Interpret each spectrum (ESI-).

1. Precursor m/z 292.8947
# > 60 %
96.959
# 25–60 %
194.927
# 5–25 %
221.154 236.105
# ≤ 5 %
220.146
Reads as inorganic or metal-containing ion. (p = 0.80). Retention time: 865 s. CE 35.

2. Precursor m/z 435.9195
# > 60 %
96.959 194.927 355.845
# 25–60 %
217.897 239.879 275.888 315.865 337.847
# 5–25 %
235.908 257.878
Reads as inorganic or metal-containing ion. (p = 0.80). Retention time: 866 s. CE 35.

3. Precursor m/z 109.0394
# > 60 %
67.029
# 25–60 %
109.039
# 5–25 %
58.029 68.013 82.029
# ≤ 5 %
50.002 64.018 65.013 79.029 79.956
Precursor loses HCN to 82.029, C2H2O to 67.029. Retention time: 871 s. CE 35.

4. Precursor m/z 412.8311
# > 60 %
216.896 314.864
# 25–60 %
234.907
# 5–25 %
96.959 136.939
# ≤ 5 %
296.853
Reads as inorganic or metal-containing ion. (p = 0.80). Retention time: 880 s. CE 35.

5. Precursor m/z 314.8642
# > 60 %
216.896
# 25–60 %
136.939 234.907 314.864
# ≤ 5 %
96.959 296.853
Reads as inorganic or metal-containing ion. (p = 0.80). Retention time: 882 s. CE 35.

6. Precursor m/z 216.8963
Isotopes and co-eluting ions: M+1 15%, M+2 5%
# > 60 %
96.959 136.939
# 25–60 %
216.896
Reads as inorganic or metal-containing ion. (p = 0.80). Retention time: 882 s. CE 35.

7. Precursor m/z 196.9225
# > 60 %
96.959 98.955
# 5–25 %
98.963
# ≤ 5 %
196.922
Reads as inorganic or metal-containing ion. (p = 0.80). Retention time: 882 s. CE 35.

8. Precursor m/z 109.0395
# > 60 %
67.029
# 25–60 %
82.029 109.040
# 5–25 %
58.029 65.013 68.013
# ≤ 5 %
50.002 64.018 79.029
Precursor loses HCN to 82.029, C2H2O to 67.029. Retention time: 884 s. CE 35.

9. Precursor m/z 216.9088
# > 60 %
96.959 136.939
Reads as inorganic or metal-containing ion. (p = 0.80) The spectrum may be mixed. Retention time: 885 s. CE 35.

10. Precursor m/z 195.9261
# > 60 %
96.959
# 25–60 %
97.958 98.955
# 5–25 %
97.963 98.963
Reads as inorganic or metal-containing ion. (p = 0.80). Retention time: 885 s. CE 35.

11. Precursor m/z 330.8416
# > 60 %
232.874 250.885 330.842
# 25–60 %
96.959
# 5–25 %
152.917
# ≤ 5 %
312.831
Reads as inorganic or metal-containing ion. (p = 0.80). Retention time: 887 s. CE 35.

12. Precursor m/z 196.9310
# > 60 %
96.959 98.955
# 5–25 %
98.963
Reads as inorganic or metal-containing ion. (p = 0.80) The spectrum may be mixed. Retention time: 890 s. CE 35.

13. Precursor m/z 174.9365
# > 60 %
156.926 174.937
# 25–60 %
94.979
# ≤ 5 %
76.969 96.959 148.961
Reads as inorganic or metal-containing ion. (p = 0.80). Retention time: 892 s. CE 35.

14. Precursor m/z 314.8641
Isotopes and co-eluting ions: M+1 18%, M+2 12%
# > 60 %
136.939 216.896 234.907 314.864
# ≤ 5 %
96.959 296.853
Reads as inorganic or metal-containing ion. (p = 0.80). Retention time: 893 s. CE 35.

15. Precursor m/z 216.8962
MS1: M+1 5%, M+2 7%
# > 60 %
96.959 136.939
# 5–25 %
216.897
Reads as inorganic or metal-containing ion. (p = 0.80). Retention time: 894 s. CE 35.

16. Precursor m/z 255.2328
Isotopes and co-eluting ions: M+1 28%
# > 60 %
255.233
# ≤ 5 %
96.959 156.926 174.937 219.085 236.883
Tentative composition C16H31O2-. Retention time: 894 s. CE 35.

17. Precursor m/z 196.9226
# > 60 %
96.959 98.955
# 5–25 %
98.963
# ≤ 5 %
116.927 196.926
Reads as inorganic or metal-containing ion. (p = 0.80). Retention time: 895 s. CE 35.

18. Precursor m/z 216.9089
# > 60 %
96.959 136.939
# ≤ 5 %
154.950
Reads as inorganic or metal-containing ion. (p = 0.80) The spectrum may be mixed. Retention time: 896 s. CE 35.

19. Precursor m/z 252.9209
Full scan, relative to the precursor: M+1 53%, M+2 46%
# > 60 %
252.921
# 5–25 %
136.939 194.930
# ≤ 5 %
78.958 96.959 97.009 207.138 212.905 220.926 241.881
Reads as inorganic or metal-containing ion. (p = 0.80). Retention time: 901 s. CE 35.

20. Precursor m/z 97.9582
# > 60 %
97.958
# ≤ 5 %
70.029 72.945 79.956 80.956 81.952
Reads as inorganic or metal-containing ion. (p = 0.65). Retention time: 902 s. CE 35.

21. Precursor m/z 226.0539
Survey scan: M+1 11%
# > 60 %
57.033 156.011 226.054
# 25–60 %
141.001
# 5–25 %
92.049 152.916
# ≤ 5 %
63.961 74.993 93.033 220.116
Tentative composition C10H12NO3S-. The call may need more than this one scan. Retention time: 905 s. CE 35.

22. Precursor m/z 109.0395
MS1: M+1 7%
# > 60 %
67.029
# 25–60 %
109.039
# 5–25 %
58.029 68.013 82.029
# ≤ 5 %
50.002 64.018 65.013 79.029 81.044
Precursor loses HCN to 82.029, C2H2O to 67.029. Retention time: 906 s. CE 35.

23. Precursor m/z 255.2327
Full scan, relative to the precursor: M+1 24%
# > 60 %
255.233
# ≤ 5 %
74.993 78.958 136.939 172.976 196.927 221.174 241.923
Tentative composition C16H31O2-. Retention time: 909 s. CE 35.

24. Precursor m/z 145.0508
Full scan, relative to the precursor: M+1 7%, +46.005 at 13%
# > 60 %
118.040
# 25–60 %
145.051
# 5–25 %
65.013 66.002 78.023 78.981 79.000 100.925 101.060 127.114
Precursor loses HCN to 118.040. Retention time: 911 s. CE 35.

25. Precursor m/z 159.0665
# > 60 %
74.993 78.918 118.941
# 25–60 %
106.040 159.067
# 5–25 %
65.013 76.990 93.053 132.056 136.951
Tentative composition C8H7N4-. The call may need more than this one scan. Some main peaks are unassigned, so the spectrum may be mixed. Retention time: 912 s. CE 35.

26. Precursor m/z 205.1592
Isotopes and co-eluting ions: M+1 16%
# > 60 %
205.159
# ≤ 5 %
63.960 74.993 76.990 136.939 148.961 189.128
Tentative composition C14H21O-. Retention time: 915 s. CE 35.

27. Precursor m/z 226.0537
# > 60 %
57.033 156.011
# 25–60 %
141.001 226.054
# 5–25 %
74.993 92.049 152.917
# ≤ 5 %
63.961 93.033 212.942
Tentative composition C10H12NO3S-. The call may need more than this one scan. Retention time: 917 s. CE 35.

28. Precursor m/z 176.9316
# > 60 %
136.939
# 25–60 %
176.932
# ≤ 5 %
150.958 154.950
Reads as inorganic or metal-containing ion. (p = 0.80). Retention time: 917 s. CE 35.

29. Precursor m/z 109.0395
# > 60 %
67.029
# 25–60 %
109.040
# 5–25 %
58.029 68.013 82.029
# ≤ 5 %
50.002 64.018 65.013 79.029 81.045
Precursor loses HCN to 82.029, C2H2O to 67.029. Retention time: 918 s. CE 35.

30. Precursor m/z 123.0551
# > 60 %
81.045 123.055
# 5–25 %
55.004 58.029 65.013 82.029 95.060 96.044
Precursor loses HCN to 96.044, C2H2O to 81.045. Retention time: 922 s. CE 35.

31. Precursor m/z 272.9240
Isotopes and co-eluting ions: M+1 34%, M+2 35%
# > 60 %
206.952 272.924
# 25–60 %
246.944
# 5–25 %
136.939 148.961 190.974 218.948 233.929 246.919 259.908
Reads as inorganic or metal-containing ion. (p = 0.80). Retention time: 923 s. CE 35.

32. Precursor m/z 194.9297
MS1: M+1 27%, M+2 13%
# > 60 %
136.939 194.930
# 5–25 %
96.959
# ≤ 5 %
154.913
Reads as inorganic or metal-containing ion. (p = 0.80). Retention time: 924 s. CE 35.

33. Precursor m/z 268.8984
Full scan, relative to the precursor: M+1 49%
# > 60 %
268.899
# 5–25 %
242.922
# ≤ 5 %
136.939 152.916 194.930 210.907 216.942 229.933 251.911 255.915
Reads as inorganic or metal-containing ion. (p = 0.80). Retention time: 929 s. CE 35.

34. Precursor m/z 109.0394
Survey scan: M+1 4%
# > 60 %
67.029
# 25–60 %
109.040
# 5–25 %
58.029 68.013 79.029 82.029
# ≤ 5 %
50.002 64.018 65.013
Precursor loses HCN to 82.029, C2H2O to 67.029. Retention time: 930 s. CE 35.

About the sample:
MS platform: Q Exactive
Sample: time: 24 hours; material: marine particulate matter on filter; latitude and longitude as deposited: 48.15 N, 123.01 W; method: HILIC negative mode DDA; dose: 90 nM; setting: Puget Sound seawater, 8 m depth, summer; treatment: 13C7,15N-labelled homarine
Dataset: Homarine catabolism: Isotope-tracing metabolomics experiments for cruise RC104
